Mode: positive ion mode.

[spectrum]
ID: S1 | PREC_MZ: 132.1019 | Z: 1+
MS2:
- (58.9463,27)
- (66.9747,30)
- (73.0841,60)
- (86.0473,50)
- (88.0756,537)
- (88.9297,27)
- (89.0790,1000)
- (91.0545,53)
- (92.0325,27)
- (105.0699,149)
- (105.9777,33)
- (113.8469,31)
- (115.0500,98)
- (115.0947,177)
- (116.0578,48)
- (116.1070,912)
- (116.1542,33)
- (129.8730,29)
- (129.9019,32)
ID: Ion C6H14NO2+, likely [M+H]+ of C6H13NO2; structure open. RT = 1953 s

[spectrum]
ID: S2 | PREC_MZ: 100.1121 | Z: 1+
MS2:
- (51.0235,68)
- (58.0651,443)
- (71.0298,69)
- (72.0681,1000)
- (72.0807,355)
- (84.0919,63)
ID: Ion C6H14N+, likely [M+H]+ of C6H13N; structure open. Much of the strong signal is not assigned to this ion. RT = 1833 s

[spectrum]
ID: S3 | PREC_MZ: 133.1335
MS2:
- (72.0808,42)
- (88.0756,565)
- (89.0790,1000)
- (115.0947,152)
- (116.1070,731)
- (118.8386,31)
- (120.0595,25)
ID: Ion C6H17N2O+, likely [M+H]+ of C6H16N2O; structure open. Class: Organonitrogen compounds. RT = 1816 s.
Annotated peaks: m/z 116.1070 C6H14NO+ loss of NH3 | m/z 88.0756 C4H10NO+ loss of C2H7N | m/z 72.0808 C4H10N+ loss of C2H7NO

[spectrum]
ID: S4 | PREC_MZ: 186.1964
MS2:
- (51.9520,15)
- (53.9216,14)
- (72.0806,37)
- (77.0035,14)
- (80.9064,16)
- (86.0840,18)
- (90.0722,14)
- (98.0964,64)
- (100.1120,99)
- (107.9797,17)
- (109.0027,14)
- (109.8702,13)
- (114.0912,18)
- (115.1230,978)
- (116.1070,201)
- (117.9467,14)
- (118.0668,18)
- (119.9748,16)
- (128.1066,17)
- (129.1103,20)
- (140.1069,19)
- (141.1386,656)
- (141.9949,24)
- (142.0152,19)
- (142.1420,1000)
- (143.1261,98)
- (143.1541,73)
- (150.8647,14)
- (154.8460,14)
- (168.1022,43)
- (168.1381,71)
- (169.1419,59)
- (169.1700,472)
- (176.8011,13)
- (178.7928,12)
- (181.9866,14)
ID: Ion C10H24N3+, likely [M+H]+ of C10H23N3; structure open. RT = 1891 s.
Annotated peaks: m/z 169.1700 C10H21N2+ loss of NH3 | m/z 143.1541 C8H19N2+ loss of C2H5N | m/z 141.1386 C8H17N2+ loss of C2H7N | m/z 115.1230 C6H15N2+ loss of C4H9N | m/z 100.1120 C6H14N+ loss of C4H10N2 | m/z 98.0964 C6H12N+ loss of C4H12N2

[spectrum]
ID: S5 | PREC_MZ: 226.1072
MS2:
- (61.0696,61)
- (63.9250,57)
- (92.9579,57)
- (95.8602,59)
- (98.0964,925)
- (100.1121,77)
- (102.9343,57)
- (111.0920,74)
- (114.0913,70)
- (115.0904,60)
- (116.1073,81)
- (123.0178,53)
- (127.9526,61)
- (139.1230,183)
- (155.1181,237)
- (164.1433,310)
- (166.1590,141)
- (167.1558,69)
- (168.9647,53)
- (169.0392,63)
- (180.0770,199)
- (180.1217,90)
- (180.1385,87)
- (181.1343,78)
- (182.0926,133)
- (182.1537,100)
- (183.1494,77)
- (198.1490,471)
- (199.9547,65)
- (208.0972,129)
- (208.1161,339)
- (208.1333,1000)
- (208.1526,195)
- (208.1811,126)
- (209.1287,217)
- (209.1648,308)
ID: Ion formula probably C11H16NO4+. Much of the strong signal is not assigned to this ion. RT = 1780 s

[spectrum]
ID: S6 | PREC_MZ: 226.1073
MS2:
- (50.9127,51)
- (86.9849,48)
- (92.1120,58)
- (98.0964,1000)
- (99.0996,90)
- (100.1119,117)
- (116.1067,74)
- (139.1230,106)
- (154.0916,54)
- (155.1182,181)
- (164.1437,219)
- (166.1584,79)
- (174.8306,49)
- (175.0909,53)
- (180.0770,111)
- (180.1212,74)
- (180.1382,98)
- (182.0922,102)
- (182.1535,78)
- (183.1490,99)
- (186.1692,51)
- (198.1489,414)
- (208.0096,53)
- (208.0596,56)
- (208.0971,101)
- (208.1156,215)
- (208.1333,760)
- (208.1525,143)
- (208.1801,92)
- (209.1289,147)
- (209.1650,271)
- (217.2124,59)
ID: Ion formula probably C11H16NO4+. Much of the strong signal is not assigned to this ion. RT = 1811 s

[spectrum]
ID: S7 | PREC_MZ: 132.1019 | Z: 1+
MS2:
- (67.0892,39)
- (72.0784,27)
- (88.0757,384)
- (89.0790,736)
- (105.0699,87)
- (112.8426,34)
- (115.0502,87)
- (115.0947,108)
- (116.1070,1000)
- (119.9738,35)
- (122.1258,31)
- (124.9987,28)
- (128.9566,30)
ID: Ion C6H14NO2+, likely [M+H]+ of C6H13NO2; structure open. RT = 1824 s

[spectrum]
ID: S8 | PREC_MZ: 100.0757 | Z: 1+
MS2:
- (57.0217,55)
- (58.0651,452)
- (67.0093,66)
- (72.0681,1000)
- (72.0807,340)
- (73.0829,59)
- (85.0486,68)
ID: Ion formula C5H10NO+; adduct and structure open. Much of the strong signal is not assigned to this ion. RT = 1894 s

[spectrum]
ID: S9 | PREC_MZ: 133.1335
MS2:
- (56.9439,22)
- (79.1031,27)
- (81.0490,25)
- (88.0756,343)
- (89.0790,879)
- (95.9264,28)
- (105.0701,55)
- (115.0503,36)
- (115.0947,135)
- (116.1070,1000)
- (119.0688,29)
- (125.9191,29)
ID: Ion C6H17N2O+, likely [M+H]+ of C6H16N2O; structure open. Class: Organonitrogen compounds. RT = 1849 s.
Annotated peaks: m/z 116.1070 C6H14NO+ loss of NH3 | m/z 88.0756 C4H10NO+ loss of C2H7N

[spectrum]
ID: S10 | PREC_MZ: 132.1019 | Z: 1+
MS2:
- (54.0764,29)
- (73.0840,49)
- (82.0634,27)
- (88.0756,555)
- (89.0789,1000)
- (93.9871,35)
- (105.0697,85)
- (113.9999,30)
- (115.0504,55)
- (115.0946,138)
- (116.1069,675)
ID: Ion C6H14NO2+, likely [M+H]+ of C6H13NO2; structure open. RT = 1921 s

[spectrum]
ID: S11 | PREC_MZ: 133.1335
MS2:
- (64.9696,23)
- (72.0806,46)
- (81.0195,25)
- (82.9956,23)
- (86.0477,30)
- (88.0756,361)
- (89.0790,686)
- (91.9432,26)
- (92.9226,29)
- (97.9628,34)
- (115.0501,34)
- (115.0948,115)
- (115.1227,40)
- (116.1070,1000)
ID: Ion C6H17N2O+, likely [M+H]+ of C6H16N2O; structure open. Class: Organonitrogen compounds. RT = 1784 s.
Annotated peaks: m/z 116.1070 C6H14NO+ loss of NH3 | m/z 88.0756 C4H10NO+ loss of C2H7N | m/z 72.0806 C4H10N+ loss of C2H7NO

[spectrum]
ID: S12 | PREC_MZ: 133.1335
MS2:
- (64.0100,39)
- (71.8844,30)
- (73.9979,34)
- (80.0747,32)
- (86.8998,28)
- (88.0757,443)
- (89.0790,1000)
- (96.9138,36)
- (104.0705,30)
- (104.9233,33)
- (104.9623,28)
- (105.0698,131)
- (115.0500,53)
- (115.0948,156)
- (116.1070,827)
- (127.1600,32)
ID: Ion C6H17N2O+, likely [M+H]+ of C6H16N2O; structure open. Much of the strong signal is not assigned to this ion. RT = 1958 s

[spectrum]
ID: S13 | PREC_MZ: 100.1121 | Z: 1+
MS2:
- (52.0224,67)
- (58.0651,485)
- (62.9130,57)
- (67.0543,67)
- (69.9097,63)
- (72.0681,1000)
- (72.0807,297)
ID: Ion C6H14N+, likely [M+H]+ of C6H13N; structure open. Much of the strong signal is not assigned to this ion. RT = 1961 s

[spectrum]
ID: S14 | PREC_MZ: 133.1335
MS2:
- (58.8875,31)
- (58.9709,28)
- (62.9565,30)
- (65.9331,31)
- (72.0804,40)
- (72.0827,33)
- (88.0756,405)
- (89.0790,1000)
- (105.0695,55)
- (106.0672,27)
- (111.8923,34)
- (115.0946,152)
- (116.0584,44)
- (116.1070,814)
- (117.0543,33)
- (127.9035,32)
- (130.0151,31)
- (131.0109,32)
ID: Ion C6H17N2O+, likely [M+H]+ of C6H16N2O; structure open. Class: Organonitrogen compounds. RT = 1922 s.
Annotated peaks: m/z 116.1070 C6H14NO+ loss of NH3 | m/z 88.0756 C4H10NO+ loss of C2H7N

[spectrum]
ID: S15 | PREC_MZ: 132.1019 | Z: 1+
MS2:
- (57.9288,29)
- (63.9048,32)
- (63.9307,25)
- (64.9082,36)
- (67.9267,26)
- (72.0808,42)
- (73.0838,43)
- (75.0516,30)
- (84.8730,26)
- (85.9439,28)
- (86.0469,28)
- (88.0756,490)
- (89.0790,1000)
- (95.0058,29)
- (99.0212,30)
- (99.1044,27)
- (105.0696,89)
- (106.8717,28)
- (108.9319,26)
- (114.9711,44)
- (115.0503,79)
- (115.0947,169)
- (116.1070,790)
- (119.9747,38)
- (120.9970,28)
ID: Ion C6H14NO2+, likely [M+H]+ of C6H13NO2; structure open. RT = 1857 s

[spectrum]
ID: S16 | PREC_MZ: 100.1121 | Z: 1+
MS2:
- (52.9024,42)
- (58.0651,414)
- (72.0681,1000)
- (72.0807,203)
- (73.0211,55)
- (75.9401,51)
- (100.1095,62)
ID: Ion C6H14N+, likely [M+H]+ of C6H13N; structure open. Much of the strong signal is not assigned to this ion. RT = 1897 s

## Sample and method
Source given for the study: environmental samples
Instrument: LTQ Orbitrap Velos Pro
Preparation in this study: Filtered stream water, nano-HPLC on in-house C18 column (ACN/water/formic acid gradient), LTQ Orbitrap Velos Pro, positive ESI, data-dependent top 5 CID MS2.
Sample: microcosm type: abiotic; setting: West Elk stream; treatment: DBNPA biocide; health: hydraulic fracturing unimpacted; time: day 0; material: stream water
Project: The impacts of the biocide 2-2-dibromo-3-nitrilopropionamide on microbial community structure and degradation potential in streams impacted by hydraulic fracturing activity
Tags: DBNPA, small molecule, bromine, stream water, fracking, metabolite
